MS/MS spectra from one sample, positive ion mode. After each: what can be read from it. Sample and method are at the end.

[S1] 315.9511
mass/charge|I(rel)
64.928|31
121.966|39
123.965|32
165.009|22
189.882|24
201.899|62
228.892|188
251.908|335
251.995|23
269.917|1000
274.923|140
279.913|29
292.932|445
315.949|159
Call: Likely inorganic or metal-containing ion. (p = 0.80). RT 11.6 min.

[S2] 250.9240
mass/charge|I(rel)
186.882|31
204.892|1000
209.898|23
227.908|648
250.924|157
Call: Likely inorganic or metal-containing ion. (p = 0.80). RT 10.8 min.

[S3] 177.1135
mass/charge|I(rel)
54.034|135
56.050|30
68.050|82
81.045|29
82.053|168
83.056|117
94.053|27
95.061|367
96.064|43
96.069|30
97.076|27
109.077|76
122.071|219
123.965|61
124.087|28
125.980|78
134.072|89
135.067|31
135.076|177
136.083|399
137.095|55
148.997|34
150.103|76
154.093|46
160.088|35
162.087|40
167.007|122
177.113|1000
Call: Ion formula C9H13N4+; adduct and structure open. (p = 1.00). RT 11.6 min.
Fragment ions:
  54.034 C3H4N+
  56.050 C3H6N+
  68.050 C4H6N+
  81.045 C4H5N2+ (loss of C5H8N2)
  95.061 C5H7N2+ (loss of C4H6N2)
  97.076 C5H9N2+ (loss of C4H4N2)
  109.077 C6H9N2+ (loss of C3H4N2)
  122.071 C6H8N3+ (loss of C3H5N)
  124.087 C6H10N3+ (loss of C3H3N)
  134.072 C7H8N3+ (loss of C2H5N)
  135.067 C6H7N4+ (loss of C3H6)
  137.095 C7H11N3+•
  150.103 C8H12N3+ (loss of HCN)
  160.088 C9H10N3+ (loss of NH3)
  177.113 C9H13N4+ (precursor)

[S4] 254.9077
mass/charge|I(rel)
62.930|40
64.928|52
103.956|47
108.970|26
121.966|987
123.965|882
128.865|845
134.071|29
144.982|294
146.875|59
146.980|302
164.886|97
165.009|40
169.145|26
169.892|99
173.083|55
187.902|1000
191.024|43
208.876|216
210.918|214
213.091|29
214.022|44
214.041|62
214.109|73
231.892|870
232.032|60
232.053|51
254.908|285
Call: Likely inorganic or metal-containing ion. (p = 0.80). RT 11.0 min.

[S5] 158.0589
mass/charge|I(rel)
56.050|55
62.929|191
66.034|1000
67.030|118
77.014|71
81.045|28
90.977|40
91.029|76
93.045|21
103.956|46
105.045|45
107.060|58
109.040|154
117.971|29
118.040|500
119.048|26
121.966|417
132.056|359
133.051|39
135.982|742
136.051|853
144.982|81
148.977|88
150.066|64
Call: Unknown. RT 11.7 min.

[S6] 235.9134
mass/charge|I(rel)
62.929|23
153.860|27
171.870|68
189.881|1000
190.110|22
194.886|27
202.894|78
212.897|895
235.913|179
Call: Likely inorganic or metal-containing ion. (p = 0.80). RT 11.3 min.

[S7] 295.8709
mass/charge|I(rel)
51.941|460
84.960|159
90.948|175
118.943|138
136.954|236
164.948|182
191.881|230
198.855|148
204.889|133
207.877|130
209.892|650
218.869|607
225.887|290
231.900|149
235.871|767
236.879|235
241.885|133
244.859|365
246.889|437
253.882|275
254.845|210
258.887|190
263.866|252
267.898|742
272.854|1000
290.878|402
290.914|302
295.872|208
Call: Likely inorganic or metal-containing ion. (p = 0.65). RT 11.9 min.

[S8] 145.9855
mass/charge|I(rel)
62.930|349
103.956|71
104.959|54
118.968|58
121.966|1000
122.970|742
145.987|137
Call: Likely inorganic or metal-containing ion. (p = 0.80). RT 11.9 min.

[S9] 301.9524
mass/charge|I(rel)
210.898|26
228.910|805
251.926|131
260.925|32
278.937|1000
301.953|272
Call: Likely inorganic or metal-containing ion. (p = 0.80). RT 11.8 min.

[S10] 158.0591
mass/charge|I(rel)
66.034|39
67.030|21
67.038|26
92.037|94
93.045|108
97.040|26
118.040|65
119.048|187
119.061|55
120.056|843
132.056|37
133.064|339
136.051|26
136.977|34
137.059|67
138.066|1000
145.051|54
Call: Not annotated. RT 10.9 min.

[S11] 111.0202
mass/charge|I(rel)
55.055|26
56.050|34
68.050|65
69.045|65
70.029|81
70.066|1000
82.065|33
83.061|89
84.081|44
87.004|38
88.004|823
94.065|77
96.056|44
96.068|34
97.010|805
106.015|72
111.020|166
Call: Unassigned. RT 11.7 min.

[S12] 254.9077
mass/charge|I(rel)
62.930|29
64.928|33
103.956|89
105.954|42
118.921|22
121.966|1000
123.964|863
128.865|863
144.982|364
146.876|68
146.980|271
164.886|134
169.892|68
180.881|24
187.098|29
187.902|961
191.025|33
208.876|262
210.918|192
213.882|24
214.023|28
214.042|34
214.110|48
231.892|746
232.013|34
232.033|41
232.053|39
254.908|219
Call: Likely inorganic or metal-containing ion. (p = 0.80). RT 11.6 min.

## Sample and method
Organism: Homo sapiens
Mass spectrometer: Q Exactive
Study design: Plasma and cerebrospinal fluid from people with HIV-associated neurocognitive disorder were analysed on a Q Exactive with three different LC columns (C8, C18, polar C18). The design is a column comparison test rather than a biological comparison.
Preparation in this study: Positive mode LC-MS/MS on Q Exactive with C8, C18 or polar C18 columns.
Method: positive mode, C8 column, Q Exactive
Study: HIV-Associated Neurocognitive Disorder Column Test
